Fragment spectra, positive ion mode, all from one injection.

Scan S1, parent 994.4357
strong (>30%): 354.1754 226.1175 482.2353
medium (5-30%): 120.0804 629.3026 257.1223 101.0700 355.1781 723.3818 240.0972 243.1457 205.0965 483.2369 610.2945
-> Fragments with one fitting formula: 120.0804 C8H10N+, 101.0700 C4H9N2O+. No confident formula. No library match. RT = 235 s

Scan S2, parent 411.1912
strong (>30%): 177.0532 [C10H9O3+ feruloyl acylium] 147.0426 [C9H7O2+ coumaroyl acylium] 145.0272 [C9H5O2+]
medium (5-30%): 178.0569 235.1442 [C13H19N2O2+ from *NCCCCNC(=O)C=Cc1ccc(O)cc1] 149.0581 [C9H9O2+] 117.0338 [C8H5O+] 148.0459
weak (<5%): 119.0465 265.1515 218.1159 248.1290
-> [M+H]+ of C23H26N2O5, probably COc1cc(C=CC(=O)NCCCCNC(=O)C=Cc2ccc(O)cc2)ccc1O. Likely class: Cinnamic acids and derivatives. Confidence 0.73. RT = 236 s.
Possible structures for C23H26N2O5 [M+H]+ (probability): COc1cc(C=CC(=O)NCCCCNC(=O)C=Cc2ccc(O)cc2)ccc1O 73%; Coumaroyl feruloylputrescine, COc1cc(C=CC(=O)N(CCCCN)C(=O)C=Cc2ccc(O)cc2)ccc1O 4%; something else 23%

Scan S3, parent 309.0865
strong (>30%): 263.0805 [C16H11N2O2+ (loss of CH2O2)]
medium (5-30%): 206.0828 264.0843 207.0913 [C14H11N2+] 235.0858 [C15H11N2O+ (loss of C2H2O3)] 281.0935 292.2267 205.0752 [C14H9N2+] 234.0782
weak (<5%): 180.0795 217.0743 221.0695 138.1262 309.0877 [C17H13N2O4+ (precursor)]
-> [M+H]+ of C17H12N2O4, probably Flazin, O=C(O)c1cc2c([nH]c3ccccc32)c(-c2ccc(CO)o2)n1. Likely class: Harmala alkaloids. Confidence 0.81. RT = 241 s.
Possible structures for C17H12N2O4 [M+H]+ (probability): Flazin, O=C(O)c1cc2c([nH]c3ccccc32)c(-c2ccc(CO)o2)n1 81%; something else 19%

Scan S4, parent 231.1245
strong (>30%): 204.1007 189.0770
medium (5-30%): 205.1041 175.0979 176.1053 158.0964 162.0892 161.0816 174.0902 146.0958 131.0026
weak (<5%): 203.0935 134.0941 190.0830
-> Mass differences fit C3H6 to 189.0770. Tentative formulas, best first: C12H15N4O+ (81% of fragment height). If right, neutral C12H14N4O, [M+H]+. Assuming C12H15N4O+: assigned ions: 203.0935 C10H11N4O+, 189.0770 C9H9N4O+, 176.1053 C11H14NO+, 175.0979 C9H11N4+, 174.0902 C11H12NO+, 161.0816 C8H9N4+, 158.0964 C11H12N+, 146.0958 C10H12N+. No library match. RT = 279 s

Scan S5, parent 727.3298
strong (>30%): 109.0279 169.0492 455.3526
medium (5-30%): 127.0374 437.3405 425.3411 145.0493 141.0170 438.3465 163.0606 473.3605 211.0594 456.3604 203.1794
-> Tentative formulas, best first: C39H51O13+ (94% of fragment height). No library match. RT = 273 s

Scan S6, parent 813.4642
strong (>30%): 439.3576 [C30H47O2+] 457.3670 [C30H49O3+] 141.0174 [C6H5O4+] 421.3452 [C30H45O+] 440.3604 458.3719
medium (5-30%): 163.0595 [C6H11O5+] 159.0285 [C6H7O5+] 219.1736 [C15H23O+] 422.3509 189.1630 [C14H21+] 203.1785 [C15H23+] 201.1642 [C15H21+] 263.1987 [C17H27O2+]
-> Tentatively Kudzusaponin SA1, CC1(C)CC2C3=CCC4C5(C)CCC(OC6OC(C(=O)O)C(O)C(O)C6OC6OC(CO)C(O)C(O)C6O)C(C)(CO)C5CCC4(C)C3(C)CCC2(C)C(O)C1O or a related isomer (C42H68O15, [M+H]+). Confidence 0.52. RT = 298 s.
Possible structures for C42H68O15 [M+H]+ (probability): Kudzusaponin SA1, CC1(C)CC2C3=CCC4C5(C)CCC(OC6OC(C(=O)O)C(O)C(O)C6OC6OC(CO)C(O)C(O)C6O)C(C)(CO)C5CCC4(C)C3(C)CCC2(C)C(O)C1O 35%; CC1(CO)CCC2(CO)C(O)CC3(C)C(=CCC4C5(C)CCC(OC6OC(C(=O)O)C(O)C(OC7OC(CO)C(O)C(O)C7O)C6O)C(C)(C)C5CCC43C)C2C1 4%; CC1(CO)CC(O)C2(C)CCC3(C)C(=CCC4C5(C)CCC(OC6OC(C(=O)O)C(O)C(O)C6OC6OC(CO)C(O)C(O)C6O)C(C)(CO)C5CCC43C)C2C1 4%; something else 57%

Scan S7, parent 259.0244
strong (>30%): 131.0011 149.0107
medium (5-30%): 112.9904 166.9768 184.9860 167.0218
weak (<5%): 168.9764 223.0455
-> Likely metal adduct ion. Confidence 0.82. RT = 296 s

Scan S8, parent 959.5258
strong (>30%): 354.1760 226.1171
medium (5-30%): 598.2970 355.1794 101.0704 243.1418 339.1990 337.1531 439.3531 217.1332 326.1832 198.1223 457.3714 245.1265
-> Ion formula C48H79O19+; adduct and structure open. A better scan would help confirm this. RT = 265 s

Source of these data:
Species: Mus musculus
MS platform: maXis
Study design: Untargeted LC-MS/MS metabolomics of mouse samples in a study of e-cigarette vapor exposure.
Run details: extract: methanol; method: C18 reversed-phase UHPLC, positive mode, maXis Impact
Title: SEED - - E-cig
Repository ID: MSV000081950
